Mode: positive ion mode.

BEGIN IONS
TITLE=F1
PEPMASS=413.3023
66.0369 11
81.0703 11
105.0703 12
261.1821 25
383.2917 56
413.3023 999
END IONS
Best ion formula, uncertain: C25H42NaO3+. CE 27.5.
Assigned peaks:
81.0703: C6H9+
105.0703: C8H9+
261.1821: C15H26NaO2+ loss of C10H16O
383.2917: C24H40NaO2+ loss of CH2O
413.3023: C25H42NaO3+ precursor
Structure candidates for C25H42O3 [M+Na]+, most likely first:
COC(=O)CCC(C)C1CCC2C3CCC4CCCCC4(C)C3CC(O)C12C: 28%
none of these: 72%
